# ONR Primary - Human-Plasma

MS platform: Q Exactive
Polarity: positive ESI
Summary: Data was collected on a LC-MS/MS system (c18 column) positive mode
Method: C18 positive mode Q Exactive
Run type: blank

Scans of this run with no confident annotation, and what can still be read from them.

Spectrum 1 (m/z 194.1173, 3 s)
58.0656 206 = C3H8N+ (C8H8O2 lost)
71.9521 72
107.0490 41 = C7H7O+ (C4H9NO lost)
111.9684 42
129.9791 29
135.0439 715 = C8H7O2+ (C3H9N lost)
136.0473 39
194.1175 999 = precursor
-> Tentatively (4-carboxyphenyl)methyl-trimethylazanium, C[N+](C)(C)Cc1ccc(C(=O)O)cc1 or a related isomer (C11H16NO2, [M]+). Estimated probability 0.52.
Possible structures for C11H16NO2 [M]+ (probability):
  (4-carboxyphenyl)methyl-trimethylazanium, C[N+](C)(C)Cc1ccc(C(=O)O)cc1, p=35%
  (3-carboxyphenyl)methyl-trimethylazanium, C[N+](C)(C)Cc1cccc(C(=O)O)c1, p=6%
  not listed, p=59%

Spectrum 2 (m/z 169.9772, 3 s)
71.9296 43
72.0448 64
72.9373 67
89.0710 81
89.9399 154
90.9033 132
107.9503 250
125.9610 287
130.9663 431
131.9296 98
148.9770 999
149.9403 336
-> Likely inorganic or metal-containing ion. Estimated probability 0.80.

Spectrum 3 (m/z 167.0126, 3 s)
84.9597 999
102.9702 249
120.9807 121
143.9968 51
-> Likely inorganic or metal-containing ion. Estimated probability 0.80.

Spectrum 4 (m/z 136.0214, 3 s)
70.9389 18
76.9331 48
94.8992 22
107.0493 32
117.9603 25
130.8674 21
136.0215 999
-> Likely inorganic or metal-containing ion. Estimated probability 0.80.

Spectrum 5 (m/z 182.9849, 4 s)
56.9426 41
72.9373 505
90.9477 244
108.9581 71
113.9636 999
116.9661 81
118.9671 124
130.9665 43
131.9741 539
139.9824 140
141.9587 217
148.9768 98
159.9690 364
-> Likely inorganic or metal-containing ion. Estimated probability 0.80.

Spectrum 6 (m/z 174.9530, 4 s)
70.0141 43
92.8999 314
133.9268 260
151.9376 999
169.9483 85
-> Likely inorganic or metal-containing ion. Estimated probability 0.80.

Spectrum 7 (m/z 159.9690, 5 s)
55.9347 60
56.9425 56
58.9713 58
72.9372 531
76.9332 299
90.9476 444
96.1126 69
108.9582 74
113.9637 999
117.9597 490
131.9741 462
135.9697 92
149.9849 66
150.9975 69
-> Likely inorganic or metal-containing ion. Estimated probability 0.80.

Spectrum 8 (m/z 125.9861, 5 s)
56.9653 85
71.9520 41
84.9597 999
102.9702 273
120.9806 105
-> Likely calcium adduct ion: CaC3H4NO2+. Estimated probability 0.65.

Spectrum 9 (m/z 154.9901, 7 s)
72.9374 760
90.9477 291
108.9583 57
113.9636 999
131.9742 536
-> Likely inorganic or metal-containing ion. Estimated probability 0.80.

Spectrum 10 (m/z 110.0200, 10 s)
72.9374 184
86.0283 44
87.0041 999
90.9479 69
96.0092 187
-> Likely magnesium adduct ion: MgC2H4N3O+. Estimated probability 0.92.

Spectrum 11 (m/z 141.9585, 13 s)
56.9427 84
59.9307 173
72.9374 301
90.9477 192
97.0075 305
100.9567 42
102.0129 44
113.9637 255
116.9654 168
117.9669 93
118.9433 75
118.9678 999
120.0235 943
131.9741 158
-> Likely inorganic or metal-containing ion. Estimated probability 0.80.

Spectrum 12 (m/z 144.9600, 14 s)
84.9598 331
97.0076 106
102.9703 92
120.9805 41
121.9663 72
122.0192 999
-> Likely inorganic or metal-containing ion. Estimated probability 0.80.

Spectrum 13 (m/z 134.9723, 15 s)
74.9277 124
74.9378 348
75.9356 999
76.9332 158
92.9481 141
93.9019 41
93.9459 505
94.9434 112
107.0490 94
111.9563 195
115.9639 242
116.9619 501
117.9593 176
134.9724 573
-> Likely inorganic or metal-containing ion. Estimated probability 0.80.

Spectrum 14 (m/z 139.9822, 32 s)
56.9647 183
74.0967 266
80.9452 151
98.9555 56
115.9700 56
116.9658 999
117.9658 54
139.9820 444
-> Likely inorganic or metal-containing ion. Estimated probability 0.80.

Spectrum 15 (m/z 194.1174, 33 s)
58.0656 212 = C3H8N+ (C8H8O2 lost)
71.9522 77
107.0491 41 = C7H7O+ (C4H9NO lost)
111.9686 41
130.9887 36
135.0440 748 = C8H7O2+ (C3H9N lost)
194.1175 999 = precursor
-> Tentatively (4-carboxyphenyl)methyl-trimethylazanium, C[N+](C)(C)Cc1ccc(C(=O)O)cc1 or a related isomer (C11H16NO2, [M]+). Estimated probability 0.52.
Possible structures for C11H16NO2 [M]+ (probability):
  (4-carboxyphenyl)methyl-trimethylazanium, C[N+](C)(C)Cc1ccc(C(=O)O)cc1, p=35%
  (3-carboxyphenyl)methyl-trimethylazanium, C[N+](C)(C)Cc1cccc(C(=O)O)c1, p=6%
  not listed, p=59%

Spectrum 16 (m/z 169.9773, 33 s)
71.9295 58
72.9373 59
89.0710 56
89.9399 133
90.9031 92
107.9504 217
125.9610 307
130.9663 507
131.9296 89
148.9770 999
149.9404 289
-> Likely inorganic or metal-containing ion. Estimated probability 0.80.

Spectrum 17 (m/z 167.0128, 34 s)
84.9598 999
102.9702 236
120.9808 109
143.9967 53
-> Likely inorganic or metal-containing ion. Estimated probability 0.80.

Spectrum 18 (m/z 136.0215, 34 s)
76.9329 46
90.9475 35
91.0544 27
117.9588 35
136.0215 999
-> Tentative composition C7H6NS+.

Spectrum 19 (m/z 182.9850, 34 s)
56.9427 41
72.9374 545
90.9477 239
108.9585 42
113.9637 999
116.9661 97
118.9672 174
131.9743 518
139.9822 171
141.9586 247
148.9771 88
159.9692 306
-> Likely inorganic or metal-containing ion. Estimated probability 0.80.
